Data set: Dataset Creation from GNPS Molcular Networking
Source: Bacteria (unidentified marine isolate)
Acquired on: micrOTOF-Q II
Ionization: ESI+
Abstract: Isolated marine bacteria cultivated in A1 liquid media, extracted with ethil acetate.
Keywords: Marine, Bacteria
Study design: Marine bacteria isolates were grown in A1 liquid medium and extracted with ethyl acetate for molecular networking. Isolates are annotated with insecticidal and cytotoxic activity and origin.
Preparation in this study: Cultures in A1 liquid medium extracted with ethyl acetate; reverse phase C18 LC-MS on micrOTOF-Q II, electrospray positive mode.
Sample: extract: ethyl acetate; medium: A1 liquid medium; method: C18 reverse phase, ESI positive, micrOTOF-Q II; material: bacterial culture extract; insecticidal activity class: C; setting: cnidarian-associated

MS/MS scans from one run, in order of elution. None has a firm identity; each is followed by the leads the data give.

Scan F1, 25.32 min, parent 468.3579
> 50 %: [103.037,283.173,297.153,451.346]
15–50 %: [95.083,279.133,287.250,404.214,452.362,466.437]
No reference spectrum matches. No formula scored well.

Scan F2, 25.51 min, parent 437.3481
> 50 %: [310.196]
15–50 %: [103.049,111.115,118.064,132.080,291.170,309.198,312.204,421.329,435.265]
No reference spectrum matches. No formula scored well. Low-mass fragments fit 132.080 C9H10N+, 118.064 C8H8N+, 103.049 C3H7N2O2+.

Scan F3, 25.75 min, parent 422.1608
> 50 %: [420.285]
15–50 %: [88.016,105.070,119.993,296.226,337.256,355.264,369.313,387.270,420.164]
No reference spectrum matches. No formula scored well. Low-mass fragments fit 105.070 C8H9+.

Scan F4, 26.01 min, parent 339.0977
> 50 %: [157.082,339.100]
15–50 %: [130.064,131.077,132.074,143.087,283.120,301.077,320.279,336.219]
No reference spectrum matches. No formula scored well. Low-mass fragments fit 130.064 C9H8N+. Often a marker: 130.064 (indole methylene); isomers are possible.

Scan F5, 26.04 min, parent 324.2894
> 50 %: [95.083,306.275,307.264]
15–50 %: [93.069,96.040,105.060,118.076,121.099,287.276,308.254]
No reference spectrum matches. No formula scored well. Mass differences fit H2O to 306.275.

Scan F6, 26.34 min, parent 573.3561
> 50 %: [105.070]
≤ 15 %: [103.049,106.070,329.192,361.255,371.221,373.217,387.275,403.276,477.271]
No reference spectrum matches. No formula scored well. Low-mass fragments fit 105.070 C8H9+, 103.049 C3H7N2O2+.

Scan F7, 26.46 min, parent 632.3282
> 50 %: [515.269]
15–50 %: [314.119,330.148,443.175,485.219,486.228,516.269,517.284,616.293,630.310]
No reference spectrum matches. Ranked ion formulas (unconfirmed): C30H50NO13+ (91% of fragment height); C34H50NO8S+ (94% of fragment height).

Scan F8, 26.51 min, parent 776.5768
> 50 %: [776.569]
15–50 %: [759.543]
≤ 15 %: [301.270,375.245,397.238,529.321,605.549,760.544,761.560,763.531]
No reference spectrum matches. No formula scored well. Mass differences fit NH3 to 759.543.

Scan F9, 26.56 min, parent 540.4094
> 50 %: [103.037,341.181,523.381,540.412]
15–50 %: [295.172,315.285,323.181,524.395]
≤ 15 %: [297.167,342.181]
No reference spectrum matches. No formula scored well. Mass differences fit NH3 to 523.381.

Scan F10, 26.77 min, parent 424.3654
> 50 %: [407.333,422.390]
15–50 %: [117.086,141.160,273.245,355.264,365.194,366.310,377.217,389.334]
[M+NH4]+ of C22H46O6; a weak lead is Laureth-5, CCCCCCCCCCCCOCCOCCOCCOCCOCCO or something close to it.

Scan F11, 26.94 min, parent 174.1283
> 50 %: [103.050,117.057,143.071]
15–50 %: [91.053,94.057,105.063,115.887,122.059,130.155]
Likely formula C12H15N ([M+H]+, ion C12H16N+). Some main peaks are unassigned, so the spectrum may be mixed.

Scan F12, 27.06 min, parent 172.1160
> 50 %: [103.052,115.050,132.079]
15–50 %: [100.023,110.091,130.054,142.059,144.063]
Best ion formula, uncertain: C9H18NS+. Some main peaks are unassigned, so the spectrum may be mixed.

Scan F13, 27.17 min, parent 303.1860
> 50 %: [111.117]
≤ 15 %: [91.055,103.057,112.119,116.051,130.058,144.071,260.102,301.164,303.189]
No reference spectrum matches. Ranked ion formulas (unconfirmed): C21H23N2+ (34% of fragment height). Low-mass fragments fit 111.117 C8H15+.

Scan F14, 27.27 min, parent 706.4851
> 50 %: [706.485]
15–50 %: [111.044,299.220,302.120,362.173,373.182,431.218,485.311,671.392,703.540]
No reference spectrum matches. No formula scored well. Low-mass fragments fit 111.044 C6H7O2+.

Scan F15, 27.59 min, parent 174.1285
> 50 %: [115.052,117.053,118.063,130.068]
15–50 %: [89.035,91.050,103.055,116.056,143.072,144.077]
Best ion formula, uncertain: C12H16N+. This spectrum alone may not be enough to confirm it. Some main peaks are unassigned, so the spectrum may be mixed.

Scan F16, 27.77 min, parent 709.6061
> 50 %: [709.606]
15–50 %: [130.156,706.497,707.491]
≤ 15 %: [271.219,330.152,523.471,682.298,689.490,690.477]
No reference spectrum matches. No formula scored well.

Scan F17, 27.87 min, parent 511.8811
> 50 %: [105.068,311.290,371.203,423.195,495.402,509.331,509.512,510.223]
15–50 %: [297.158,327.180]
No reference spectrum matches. No formula scored well.

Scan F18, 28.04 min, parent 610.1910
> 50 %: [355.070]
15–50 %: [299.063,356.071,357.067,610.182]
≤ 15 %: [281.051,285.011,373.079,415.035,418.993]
Reads as siloxane background ion. Estimated probability 0.95.

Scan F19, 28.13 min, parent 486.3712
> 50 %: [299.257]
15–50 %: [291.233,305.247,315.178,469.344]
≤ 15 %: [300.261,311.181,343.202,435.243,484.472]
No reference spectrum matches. No formula scored well.

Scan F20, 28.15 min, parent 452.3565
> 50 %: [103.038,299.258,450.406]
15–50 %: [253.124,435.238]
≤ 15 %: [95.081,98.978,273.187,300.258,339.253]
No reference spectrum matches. No formula scored well. Low-mass fragments fit 103.038 C4H7O3+.

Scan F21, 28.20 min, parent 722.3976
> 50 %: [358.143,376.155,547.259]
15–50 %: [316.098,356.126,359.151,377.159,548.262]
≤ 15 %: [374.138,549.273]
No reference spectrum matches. Ranked ion formulas (unconfirmed): C34H60NO15+ (96% of fragment height).

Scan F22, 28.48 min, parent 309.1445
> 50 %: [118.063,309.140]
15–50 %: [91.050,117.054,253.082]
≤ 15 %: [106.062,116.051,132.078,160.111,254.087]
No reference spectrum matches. No formula scored well. Mass differences fit C8H13NO5 to 106.062. Low-mass fragments fit 160.111 C11H14N+, 117.054 C5H9O3+.

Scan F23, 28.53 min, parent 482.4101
> 50 %: [283.175 [C12H27O7+]]
15–50 %: [480.457]
≤ 15 %: [106.061,107.078,119.081,133.086,284.181,295.183,338.283,465.388]
Best ion formula, uncertain: C25H56NO7+. This scan alone may not settle the call. Estimated probability 0.69.
Chance of each structure for C25H52O7 [M+NH4]+: CCCCCCCCCCCCCOCCOCCOCCOCCOCCOCCO (0.21); CCCCCCCCCCCC(C)OCCOCCOCCOCCOCCOCCO (in silico) (0.03); other (0.76)

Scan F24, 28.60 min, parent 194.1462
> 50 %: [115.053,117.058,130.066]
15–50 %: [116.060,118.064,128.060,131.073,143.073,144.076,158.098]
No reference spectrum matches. No formula scored well.

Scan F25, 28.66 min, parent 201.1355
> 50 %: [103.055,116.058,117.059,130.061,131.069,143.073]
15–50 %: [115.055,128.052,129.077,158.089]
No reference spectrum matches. No formula scored well.

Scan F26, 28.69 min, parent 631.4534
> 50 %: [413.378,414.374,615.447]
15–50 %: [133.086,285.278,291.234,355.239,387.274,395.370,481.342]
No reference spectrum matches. No formula scored well. Low-mass fragments fit 133.086 C6H13O3+. Often a marker: 133.086 (polyethylene glycol unit); isomers are possible.

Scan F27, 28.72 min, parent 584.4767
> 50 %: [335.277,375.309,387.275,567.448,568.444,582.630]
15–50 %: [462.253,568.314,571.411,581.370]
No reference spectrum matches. No formula scored well. Mass differences fit NH3 to 567.448.

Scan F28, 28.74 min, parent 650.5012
> 50 %: [355.263 [C24H35O2+]]
15–50 %: [356.268,373.274 [C24H37O3+]]
≤ 15 %: [105.068,109.098,337.253,357.268,374.272,597.446 [C38H61O5+ (loss of 2 H2O + NH3)],648.442]
Best ion formula, uncertain: C38H68NO7+. Estimated probability 0.59.

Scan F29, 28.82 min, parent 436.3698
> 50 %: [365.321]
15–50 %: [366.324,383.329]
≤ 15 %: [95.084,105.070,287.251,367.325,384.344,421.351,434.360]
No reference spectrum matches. Ranked ion formulas (unconfirmed): C29H46N3+ (44% of fragment height).

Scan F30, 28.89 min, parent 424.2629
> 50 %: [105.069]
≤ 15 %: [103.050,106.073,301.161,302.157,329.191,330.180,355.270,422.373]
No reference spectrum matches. No formula scored well. Low-mass fragments fit 105.069 C8H9+, 103.050 C3H7N2O2+.
